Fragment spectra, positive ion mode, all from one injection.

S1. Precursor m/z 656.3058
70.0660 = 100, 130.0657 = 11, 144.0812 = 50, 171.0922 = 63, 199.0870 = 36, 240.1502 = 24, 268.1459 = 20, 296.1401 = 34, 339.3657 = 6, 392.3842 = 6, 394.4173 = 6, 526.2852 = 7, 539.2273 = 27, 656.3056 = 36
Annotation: Ion C31H42N7O9+, likely [M+H]+ of C31H41N7O9; structure open. It comes off at 485 s.
Peaks:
  70.0660 C4H8N+
  130.0657 C9H8N+
  144.0812 C10H10N+
  171.0922 C11H11N2+
  199.0870 C12H11N2O+
  240.1502 C15H18N3+
  268.1459 C16H18N3O+
  296.1401 C17H18N3O2+
  539.2273 C26H31N6O7+
  656.3056 precursor
Ranked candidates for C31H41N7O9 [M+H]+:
  CC(C)C(NC(=O)C(CCC(N)=O)NC(=O)C(CC(=O)O)NC(=O)C1Cc2c([nH]c3ccccc23)CN1C(=O)C1CCCN1)C(=O)O (in silico): 11%
  something else: 89%

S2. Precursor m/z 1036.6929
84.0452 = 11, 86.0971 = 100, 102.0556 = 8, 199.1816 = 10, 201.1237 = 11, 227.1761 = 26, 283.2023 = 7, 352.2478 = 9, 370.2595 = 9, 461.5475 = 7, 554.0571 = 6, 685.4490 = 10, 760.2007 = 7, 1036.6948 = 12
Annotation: Ion C53H94N7O13+, likely [M+H]+ of C53H93N7O13; structure open. It comes off at 485 s.
Peaks:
  84.0452 C4H6NO+
  86.0971 C5H12N+
  102.0556 C4H8NO2+
  199.1816 C11H23N2O+
  201.1237 C9H17N2O3+
  227.1761 C12H23N2O2+
  283.2023 C15H27N2O3+
  352.2478 C16H30N7O2+
  370.2595 C20H36NO5+
  1036.6948 precursor
Ranked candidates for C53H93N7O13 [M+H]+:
  Surfactin C, CC(C)CCCCCCCCCC1CC(O)=NC(CCC(=O)O)C(O)=NC(CC(C)C)C(O)=NC(CC(C)C)C(O)=NC(C(C)C)C(O)=NC(CC(=O)O)C(O)=NC(CC(C)C)C(O)=NC(CC(C)C)C(=O)O1: 30%
  CCCCCCCCCCCCC1CC(=O)NC(CCC(=O)O)C(=O)NC(CC(C)C)C(=O)NC(CC(C)C)C(=O)NC(C(C)C)C(=O)NC(CC(=O)O)C(=O)NC(CC(C)C)C(=O)NC(CC(C)C)C(=O)O1: 8%
  CCC(C)CCCCCCCCC1CC(O)=NC(CCC(=O)O)C(O)=NC(CC(C)C)C(O)=NC(CC(C)C)C(O)=NC(C(C)C)C(O)=NC(CC(=O)O)C(O)=NC(CC(C)C)C(O)=NC(CC(C)C)C(=O)O1: 7%
  CCC(C)CCCCCCCCC1CC(=O)NC(CCC(=O)O)C(=O)NC(CC(C)C)C(=O)NC(CC(C)C)C(=O)NC(C(C)C)C(=O)NC(CC(=O)O)C(=O)NC(CC(C)C)C(=O)NC(C(C)CC)C(=O)O1: 5%
  [Ile7]-surfactin, CCC(C)C1NC(=O)C(CC(C)C)NC(=O)C(CC(=O)O)NC(=O)C(C(C)C)NC(=O)C(CC(C)C)NC(=O)C(CC(C)C)NC(=O)C(CCC(=O)O)NC(=O)CC(CCCCCCCCCC(C)C)OC1=O: 4%
  something else: 46%

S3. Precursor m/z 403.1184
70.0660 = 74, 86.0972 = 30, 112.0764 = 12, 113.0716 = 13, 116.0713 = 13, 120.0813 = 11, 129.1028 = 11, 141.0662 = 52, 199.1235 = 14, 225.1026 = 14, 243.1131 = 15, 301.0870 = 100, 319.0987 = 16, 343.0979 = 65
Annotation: Neutral losses: C2H4O2 to 343.0979. Fragments with one fitting formula: 141.0662 C6H9N2O2+, 129.1028 C6H13N2O+, 120.0813 C8H10N+, 116.0713 C5H10NO2+, 113.0716 C5H9N2O+, 112.0764 C6H10NO+, 86.0972 C5H12N+. Commonly read as 86.0972 (leucine or isoleucine immonium), though other structures fit. It comes off at 485 s.

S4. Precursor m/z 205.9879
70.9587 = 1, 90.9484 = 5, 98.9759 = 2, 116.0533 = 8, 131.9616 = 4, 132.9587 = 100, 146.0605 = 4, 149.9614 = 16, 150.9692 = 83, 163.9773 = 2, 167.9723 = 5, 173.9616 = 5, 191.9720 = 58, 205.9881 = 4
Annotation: Likely inorganic or metal-containing ion. It comes off at 486 s.

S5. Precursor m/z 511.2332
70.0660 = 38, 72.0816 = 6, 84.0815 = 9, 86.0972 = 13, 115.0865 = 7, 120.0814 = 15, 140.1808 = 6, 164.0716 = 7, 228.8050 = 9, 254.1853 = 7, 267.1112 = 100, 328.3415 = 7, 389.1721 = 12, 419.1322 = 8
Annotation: Ion formula probably C25H36KN4O5+. Another ion of the same compound would help confirm this. It comes off at 486 s.
Peaks:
  70.0660 C4H8N+
  72.0816 C4H10N+
  84.0815 C5H10N+
  86.0972 C5H12N+
  115.0865 C5H11N2O+
  120.0814 C8H10N+
  164.0716 C9H10NO2+
  267.1112 C11H20KN2O3+
  389.1721 C18H28KN3O4+•

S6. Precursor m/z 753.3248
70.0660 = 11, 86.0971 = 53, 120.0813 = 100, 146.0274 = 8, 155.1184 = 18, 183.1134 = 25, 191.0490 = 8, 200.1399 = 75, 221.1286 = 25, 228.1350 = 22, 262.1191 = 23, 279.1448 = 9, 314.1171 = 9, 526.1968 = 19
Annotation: Fragments with one fitting formula: 155.1184 C8H15N2O+, 120.0813 C8H10N+, 86.0971 C5H12N+. Commonly read as 120.0813 (phenylalanine immonium), 86.0971 (leucine or isoleucine immonium), though other structures fit. It comes off at 486 s.

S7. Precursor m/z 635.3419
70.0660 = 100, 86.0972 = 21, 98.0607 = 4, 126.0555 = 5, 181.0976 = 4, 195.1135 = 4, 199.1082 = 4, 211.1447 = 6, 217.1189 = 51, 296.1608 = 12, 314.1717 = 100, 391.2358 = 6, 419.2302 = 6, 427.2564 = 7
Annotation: Ion C30H47N6O9+, likely [M+H]+ of C30H46N6O9; structure open. It comes off at 487 s.
Peaks:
  70.0660 C4H8N+
  86.0972 C5H12N+
  98.0607 C5H8NO+
  126.0555 C6H8NO2+
  195.1135 C10H15N2O2+
  199.1082 C9H15N2O3+
  211.1447 C11H19N2O2+
  217.1189 C9H17N2O4+
  296.1608 C14H22N3O4+
  314.1717 C14H24N3O5+
  391.2358 C20H31N4O4+
  427.2564 C20H35N4O6+
Ranked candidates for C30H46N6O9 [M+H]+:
  CC(C)CC(NC(=O)C1CCCN1C(=O)C1CCC(=O)N1)C(=O)N1CCCC1C(=O)N1CCCC1C(=O)NC(C(=O)O)C(C)O (in silico): 12%
  something else: 88%

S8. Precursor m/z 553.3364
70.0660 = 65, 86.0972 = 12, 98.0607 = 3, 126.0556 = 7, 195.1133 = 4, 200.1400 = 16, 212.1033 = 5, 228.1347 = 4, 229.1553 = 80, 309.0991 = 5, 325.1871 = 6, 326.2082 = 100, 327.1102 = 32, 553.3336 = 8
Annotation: [M+H]+ of C26H44N6O7; a weak lead is CCC(C)C(NC(=O)C(N)CC(N)=O)C(=O)N1CCCC1C(=O)N1CCCC1C(=O)NC(CC(C)C)C(=O)O or something close to it. A better scan would help confirm this. It comes off at 487 s.
Peaks:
  70.0660 C4H8N+
  86.0972 C5H12N+
  126.0556 C6H8NO2+
  195.1133 C10H15N2O2+
  200.1400 C9H18N3O2+
  212.1033 C9H14N3O3+
  228.1347 C10H18N3O3+
  229.1553 C11H21N2O3+
  326.2082 C16H28N3O4+
  553.3336 precursor
Ranked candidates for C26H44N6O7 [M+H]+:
  CCC(C)C(NC(=O)C(N)CC(N)=O)C(=O)N1CCCC1C(=O)N1CCCC1C(=O)NC(CC(C)C)C(=O)O: 30%
  CCC(C)C(NC(=O)C1CCCN1C(=O)C1CCCN1C(=O)C(NC(=O)C(N)CC(N)=O)C(C)CC)C(=O)O (in silico): 9%
  something else: 61%

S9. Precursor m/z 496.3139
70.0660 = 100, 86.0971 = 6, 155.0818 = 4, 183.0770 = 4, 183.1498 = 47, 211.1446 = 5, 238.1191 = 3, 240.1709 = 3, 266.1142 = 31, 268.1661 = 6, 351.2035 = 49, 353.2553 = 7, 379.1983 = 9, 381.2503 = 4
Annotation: Ion C24H42N5O6+, likely [M+H]+ of C24H41N5O6; structure open. It comes off at 487 s.
Peaks:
  70.0660 C4H8N+
  86.0971 C5H12N+
  155.0818 C7H11N2O2+
  183.1498 C10H19N2O+
  211.1446 C11H19N2O2+
  266.1142 C12H16N3O4+
  268.1661 C13H22N3O3+
  351.2035 C17H27N4O4+
  353.2553 C18H33N4O3+
  379.1983 C18H27N4O5+

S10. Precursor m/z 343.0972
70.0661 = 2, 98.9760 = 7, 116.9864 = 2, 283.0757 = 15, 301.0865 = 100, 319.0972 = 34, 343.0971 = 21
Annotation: Neutral losses: C2H2O to 301.0865, C2H4O2 to 283.0757. Formula candidates: C22H15O4+ (78% of fragment height). Under C22H15O4+: main product ions: 301.0865 C20H13O3+, 283.0757 C20H11O2+. It comes off at 488 s.

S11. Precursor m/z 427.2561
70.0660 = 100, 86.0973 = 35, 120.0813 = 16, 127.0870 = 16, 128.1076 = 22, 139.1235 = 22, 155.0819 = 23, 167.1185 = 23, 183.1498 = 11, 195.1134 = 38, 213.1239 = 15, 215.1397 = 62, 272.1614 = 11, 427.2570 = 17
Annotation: Ion C20H35N4O6+, likely [M+H]+ of C20H34N4O6; structure open. It comes off at 488 s.
Peaks:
  70.0660 C4H8N+
  86.0973 C5H12N+
  120.0813 C8H10N+
  127.0870 C6H11N2O+
  128.1076 C7H14NO+
  139.1235 C8H15N2+
  155.0819 C7H11N2O2+
  167.1185 C9H15N2O+
  183.1498 C10H19N2O+
  195.1134 C10H15N2O2+
  213.1239 C10H17N2O3+
  215.1397 C10H19N2O3+
  272.1614 C12H22N3O4+
  427.2570 precursor
Ranked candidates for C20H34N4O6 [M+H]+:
  CC(=O)NC(CC(C)C)C(=O)NCC(=O)N1CCCC1C(=O)NC(C(=O)O)C(C)C (in silico): 12%
  something else: 88%

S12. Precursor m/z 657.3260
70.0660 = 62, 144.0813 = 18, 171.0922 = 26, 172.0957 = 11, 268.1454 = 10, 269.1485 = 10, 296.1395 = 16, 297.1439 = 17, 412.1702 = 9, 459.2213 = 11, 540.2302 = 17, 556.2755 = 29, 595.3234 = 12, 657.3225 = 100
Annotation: Ion C30H46N6NaO9+, likely [M+Na]+ of C30H46N6O9; structure open. A better scan would help confirm this. It comes off at 489 s.
Peaks:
  70.0660 C4H8N+
  144.0813 C10H10N+
  171.0922 C11H11N2+
  268.1454 C16H18N3O+
  269.1485 C11H22N2NaO4+
  412.1702 C16H27N3NaO8+
  459.2213 C18H31N6O8+
  556.2755 C26H39N5NaO7+
  595.3234 C29H44N6NaO6+
  657.3225 precursor

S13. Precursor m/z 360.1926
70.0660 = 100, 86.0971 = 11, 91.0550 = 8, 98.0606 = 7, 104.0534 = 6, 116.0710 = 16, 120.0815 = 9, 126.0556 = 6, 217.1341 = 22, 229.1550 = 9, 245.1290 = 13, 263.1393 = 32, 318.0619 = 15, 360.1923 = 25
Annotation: [M+H]+ of C19H25N3O4; a weak lead is Pro-Pro-Phe, O=C(O)C(Cc1ccccc1)NC(=O)C1CCCN1C(=O)C1CCCN1 or something close to it. Class: Polypeptides. It comes off at 490 s.
Peaks:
  70.0660 C4H8N+
  86.0971 C5H12N+
  91.0550 C7H7+
  98.0606 C5H8NO+
  116.0710 C5H10NO2+
  120.0815 C8H10N+
  126.0556 C6H8NO2+
  217.1341 C13H17N2O+
  229.1550 C11H21N2O3+
  245.1290 C14H17N2O2+
  263.1393 C14H19N2O3+
  360.1923 precursor
Ranked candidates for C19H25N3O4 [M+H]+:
  Pro-Pro-Phe, O=C(O)C(Cc1ccccc1)NC(=O)C1CCCN1C(=O)C1CCCN1: 34%
  Pro-Phe-Pro, O=C(NC(Cc1ccccc1)C(=O)N1CCCC1C(=O)O)C1CCCN1: 4%
  something else: 62%

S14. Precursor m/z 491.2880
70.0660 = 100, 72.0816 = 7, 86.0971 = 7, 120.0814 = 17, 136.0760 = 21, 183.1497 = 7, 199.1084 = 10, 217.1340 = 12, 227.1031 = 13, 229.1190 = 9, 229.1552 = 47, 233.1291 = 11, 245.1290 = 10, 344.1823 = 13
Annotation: Ion C25H39N4O6+, likely [M+H]+ of C25H38N4O6; structure open. It comes off at 490 s.
Peaks:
  70.0660 C4H8N+
  72.0816 C4H10N+
  86.0971 C5H12N+
  120.0814 C8H10N+
  136.0760 C8H10NO+
  183.1497 C10H19N2O+
  199.1084 C9H15N2O3+
  217.1340 C13H17N2O+
  227.1031 C10H15N2O4+
  229.1190 C10H17N2O4+
  229.1552 C11H21N2O3+
  233.1291 C13H17N2O2+
  245.1290 C14H17N2O2+
  344.1823 C15H26N3O6+
Ranked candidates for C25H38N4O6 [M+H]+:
  tyrosyl-l-valyl-l-prolyl-l-leucine, CC(C)CC(NC(=O)C1CCCN1C(=O)C(NC(=O)C(N)Cc1ccc(O)cc1)C(C)C)C(=O)O: 18%
  CCC(C)C(NC(=O)C1CCCN1C(=O)C(NC(=O)C(N)Cc1ccc(O)cc1)C(C)C)C(=O)O (in silico): 3%
  something else: 79%

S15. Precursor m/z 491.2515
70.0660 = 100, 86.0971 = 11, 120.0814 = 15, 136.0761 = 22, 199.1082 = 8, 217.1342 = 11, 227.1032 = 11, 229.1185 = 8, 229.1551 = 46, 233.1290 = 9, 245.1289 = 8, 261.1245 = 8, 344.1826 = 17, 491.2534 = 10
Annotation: Ion C24H35N4O7+, likely [M+H]+ of C24H34N4O7; structure open. A better scan would help confirm this. It comes off at 490 s.
Peaks:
  70.0660 C4H8N+
  86.0971 C5H12N+
  120.0814 C8H10N+
  136.0761 C8H10NO+
  199.1082 C9H15N2O3+
  217.1342 C13H17N2O+
  227.1032 C10H15N2O4+
  229.1185 C10H17N2O4+
  229.1551 C11H21N2O3+
  233.1290 C13H17N2O2+
  245.1289 C14H17N2O2+
  261.1245 C14H17N2O3+
  344.1826 C15H26N3O6+
  491.2534 precursor
Ranked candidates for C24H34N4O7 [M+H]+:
  CC(C)C(NC(=O)C(CCC(=O)O)NC(=O)C1CCCN1C(=O)C(N)Cc1ccccc1)C(=O)O (in silico): 15%
  something else: 85%

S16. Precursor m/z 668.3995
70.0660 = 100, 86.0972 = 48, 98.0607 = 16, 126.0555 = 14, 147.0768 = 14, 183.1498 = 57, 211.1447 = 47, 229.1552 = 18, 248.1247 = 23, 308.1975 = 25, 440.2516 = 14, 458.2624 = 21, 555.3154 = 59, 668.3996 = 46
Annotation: [M+H]+ of C31H53N7O9; a weak lead is CCC(C)C(N)C(=O)N1CCCC1C(=O)N1CCCC1C(=O)NC(CC(C)C)C(=O)NC(C(=O)NC(CCC(N)=O)C(=O)O)C(C)O or something close to it. It comes off at 491 s.
Peaks:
  70.0660 C4H8N+
  86.0972 C5H12N+
  98.0607 C5H8NO+
  126.0555 C6H8NO2+
  147.0768 C5H11N2O3+
  183.1498 C10H19N2O+
  211.1447 C11H19N2O2+
  229.1552 C11H21N2O3+
  248.1247 C9H18N3O5+
  308.1975 C16H26N3O3+
  440.2516 C20H34N5O6+
  458.2624 C20H36N5O7+
  555.3154 C25H43N6O8+
  668.3996 precursor
Ranked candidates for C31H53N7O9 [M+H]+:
  CCC(C)C(N)C(=O)N1CCCC1C(=O)N1CCCC1C(=O)NC(CC(C)C)C(=O)NC(C(=O)NC(CCC(N)=O)C(=O)O)C(C)O: 20%
  something else: 80%

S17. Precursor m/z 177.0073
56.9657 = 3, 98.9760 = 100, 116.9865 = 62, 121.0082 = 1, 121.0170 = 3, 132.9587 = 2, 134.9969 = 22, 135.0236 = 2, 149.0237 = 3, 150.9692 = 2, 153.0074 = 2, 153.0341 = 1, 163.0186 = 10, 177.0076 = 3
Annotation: Likely calcium adduct ion: CaC4H9O5+. It comes off at 492 s.

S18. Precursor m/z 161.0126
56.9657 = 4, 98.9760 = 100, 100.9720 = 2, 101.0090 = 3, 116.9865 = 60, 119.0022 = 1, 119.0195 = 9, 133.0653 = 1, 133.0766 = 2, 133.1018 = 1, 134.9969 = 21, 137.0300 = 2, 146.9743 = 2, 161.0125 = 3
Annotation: Likely magnesium adduct ion: MgC4H9O3S+. It comes off at 492 s.

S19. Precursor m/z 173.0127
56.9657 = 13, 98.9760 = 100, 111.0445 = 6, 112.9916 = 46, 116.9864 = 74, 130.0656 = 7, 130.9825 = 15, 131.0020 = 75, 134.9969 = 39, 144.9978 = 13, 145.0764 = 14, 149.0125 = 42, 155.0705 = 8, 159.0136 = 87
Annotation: Likely calcium adduct ion: CaC5H9O4+. It comes off at 492 s.

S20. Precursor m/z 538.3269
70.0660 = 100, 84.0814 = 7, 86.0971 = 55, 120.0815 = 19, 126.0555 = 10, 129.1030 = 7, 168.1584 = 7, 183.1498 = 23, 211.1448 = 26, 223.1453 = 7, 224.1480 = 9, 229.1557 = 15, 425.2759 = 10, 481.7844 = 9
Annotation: Fragments with one fitting formula: 129.1030 C6H13N2O+, 126.0555 C6H8NO2+, 120.0815 C8H10N+, 86.0971 C5H12N+, 84.0814 C5H10N+. Commonly read as 120.0815 (phenylalanine immonium), 86.0971 (leucine or isoleucine immonium), though other structures fit. It comes off at 492 s.

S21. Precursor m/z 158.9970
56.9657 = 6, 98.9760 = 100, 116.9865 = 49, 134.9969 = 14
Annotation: Likely inorganic or metal-containing ion. It comes off at 493 s.

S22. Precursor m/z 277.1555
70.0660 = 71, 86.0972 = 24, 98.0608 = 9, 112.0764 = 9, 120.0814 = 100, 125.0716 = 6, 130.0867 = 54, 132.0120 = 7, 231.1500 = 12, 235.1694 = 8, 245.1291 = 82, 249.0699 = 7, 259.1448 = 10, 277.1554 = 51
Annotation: Ion C15H21N2O3+, likely [M+H]+ of C15H20N2O3; structure open. It comes off at 493 s.
Peaks:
  70.0660 C4H8N+
  86.0972 C5H12N+
  98.0608 C5H8NO+
  112.0764 C6H10NO+
  120.0814 C8H10N+
  125.0716 C6H9N2O+
  130.0867 C6H12NO2+
  231.1500 C14H19N2O+
  245.1291 C14H17N2O2+
  259.1448 C15H19N2O2+
  277.1554 precursor

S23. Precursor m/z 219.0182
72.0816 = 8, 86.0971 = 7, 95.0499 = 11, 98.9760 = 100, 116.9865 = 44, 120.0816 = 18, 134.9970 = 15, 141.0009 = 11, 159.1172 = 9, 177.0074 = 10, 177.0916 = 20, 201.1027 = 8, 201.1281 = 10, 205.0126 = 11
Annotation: No annotation. It comes off at 493 s.

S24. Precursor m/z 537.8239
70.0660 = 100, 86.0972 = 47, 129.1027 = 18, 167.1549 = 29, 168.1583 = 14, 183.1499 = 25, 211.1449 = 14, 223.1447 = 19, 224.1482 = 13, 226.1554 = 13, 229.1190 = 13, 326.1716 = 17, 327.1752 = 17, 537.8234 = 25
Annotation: Fragments with one fitting formula: 167.1549 C10H19N2+, 129.1027 C6H13N2O+, 86.0972 C5H12N+. Commonly read as 86.0972 (leucine or isoleucine immonium), though other structures fit. It comes off at 493 s.

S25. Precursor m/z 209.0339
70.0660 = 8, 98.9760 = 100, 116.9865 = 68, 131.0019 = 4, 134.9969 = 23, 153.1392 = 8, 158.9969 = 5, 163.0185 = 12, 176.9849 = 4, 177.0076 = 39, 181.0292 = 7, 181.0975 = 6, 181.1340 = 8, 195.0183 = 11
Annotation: Likely calcium adduct ion: CaC5H13O6+. It comes off at 494 s.

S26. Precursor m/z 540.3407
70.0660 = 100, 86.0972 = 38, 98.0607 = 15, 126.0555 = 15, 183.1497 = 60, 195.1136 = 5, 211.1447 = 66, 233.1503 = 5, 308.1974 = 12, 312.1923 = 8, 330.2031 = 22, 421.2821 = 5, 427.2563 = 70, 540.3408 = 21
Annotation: [M+H]+ of C26H45N5O7; a weak lead is CCC(C)C(N)C(=O)N1CCCC1C(=O)N1CCCC1C(=O)NC(CC(C)C)C(=O)NC(C(=O)O)C(C)O or something close to it. It comes off at 495 s.
Peaks:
  70.0660 C4H8N+
  86.0972 C5H12N+
  98.0607 C5H8NO+
  126.0555 C6H8NO2+
  183.1497 C10H19N2O+
  195.1136 C10H15N2O2+
  211.1447 C11H19N2O2+
  233.1503 C10H21N2O4+
  308.1974 C16H26N3O3+
  312.1923 C15H26N3O4+
  330.2031 C15H28N3O5+
  421.2821 C22H37N4O4+
  427.2563 C20H35N4O6+
  540.3408 precursor
Ranked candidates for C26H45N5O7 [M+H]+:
  CCC(C)C(N)C(=O)N1CCCC1C(=O)N1CCCC1C(=O)NC(CC(C)C)C(=O)NC(C(=O)O)C(C)O: 28%
  CCC(C)C(N)C(=O)N1CCCC1C(=O)N1CCCC1C(=O)NC(C(=O)NC(C(=O)O)C(C)O)C(C)CC (in silico): 3%
  CC(C)CC(N)C(=O)N1CCCC1C(=O)N1CCCC1C(=O)NC(CC(C)C)C(=O)NC(C(=O)O)C(C)O (in silico): 3%
  something else: 66%

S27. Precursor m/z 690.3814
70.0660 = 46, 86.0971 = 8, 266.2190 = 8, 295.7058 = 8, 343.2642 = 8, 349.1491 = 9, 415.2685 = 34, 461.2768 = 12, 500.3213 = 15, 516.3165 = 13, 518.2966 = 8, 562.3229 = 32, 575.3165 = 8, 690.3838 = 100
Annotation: [M+Na]+ of C31H53N7O9; a weak lead is CCC(C)C(N)C(=O)N1CCCC1C(=O)N1CCCC1C(=O)NC(CC(C)C)C(=O)NC(C(=O)NC(CCC(N)=O)C(=O)O)C(C)O or something close to it. Another ion of the same compound would help confirm this. It comes off at 495 s.
Peaks:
  70.0660 C4H8N+
  86.0971 C5H12N+
  266.2190 C10H28N5O3+
  343.2642 C23H35O2+
  690.3838 precursor

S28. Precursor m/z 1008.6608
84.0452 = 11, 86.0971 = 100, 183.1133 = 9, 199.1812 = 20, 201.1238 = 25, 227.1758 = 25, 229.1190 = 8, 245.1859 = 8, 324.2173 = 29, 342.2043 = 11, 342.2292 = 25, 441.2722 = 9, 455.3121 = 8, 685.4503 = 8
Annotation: Ion C51H90N7O13+, likely [M+H]+ of C51H89N7O13; structure open. Class: Peptidomimetics. It comes off at 496 s.
Peaks:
  84.0452 C4H6NO+
  86.0971 C5H12N+
  183.1133 C9H15N2O2+
  199.1812 C11H23N2O+
  201.1238 C9H17N2O3+
  227.1758 C12H23N2O2+
  229.1190 C10H17N2O4+
  324.2173 C18H30NO4+
Ranked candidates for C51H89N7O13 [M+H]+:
  Surfactin A, CC(C)CCCCCCCC1CC(=O)NC(CCC(=O)O)C(=O)NC(CC(C)C)C(=O)NC(CC(C)C)C(=O)NC(C(C)C)C(=O)NC(CC(=O)O)C(=O)NC(CC(C)C)C(=O)NC(CC(C)C)C(=O)O1: 30%
  CCC(C)CCCCCCC1CC(=O)NC(CCC(=O)O)C(=O)NC(CC(C)C)C(=O)NC(CC(C)C)C(=O)NC(C(C)C)C(=O)NC(CC(=O)O)C(=O)NC(CC(C)C)C(=O)NC(C(C)CC)C(=O)O1: 16%
  CCC(C)CCCCCCC1CC(=O)NC(CCC(=O)O)C(=O)NC(CC(C)C)C(=O)NC(CC(C)C)C(=O)NC(C(C)C)C(=O)NC(CC(=O)O)C(=O)NC(CC(C)C)C(=O)NC(CC(C)C)C(=O)O1: 16%
  CCC(C)C1NC(=O)C(CC(C)C)NC(=O)C(CC(=O)O)NC(=O)C(C(C)C)NC(=O)C(CC(C)C)NC(=O)C(CC(C)C)NC(=O)C(CCC(=O)O)NC(=O)CC(CCCCCCCC(C)C)OC1=O: 13%
  something else: 25%

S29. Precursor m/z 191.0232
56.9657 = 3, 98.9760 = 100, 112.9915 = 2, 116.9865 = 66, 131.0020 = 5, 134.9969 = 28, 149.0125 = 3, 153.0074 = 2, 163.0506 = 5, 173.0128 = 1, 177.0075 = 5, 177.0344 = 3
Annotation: Likely calcium adduct ion: CaC5H11O5+. It comes off at 497 s.

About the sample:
Organism: Bacillus amyloliquefaciens
Acquired on: Q Exactive
Preparation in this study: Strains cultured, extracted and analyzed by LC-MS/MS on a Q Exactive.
This injection: strain: GZYCT-4
Dataset: Tiny Earth JGI strains Batch 1
Tags: Tiny Earth, JGI, Antibiotic Discovery
MassIVE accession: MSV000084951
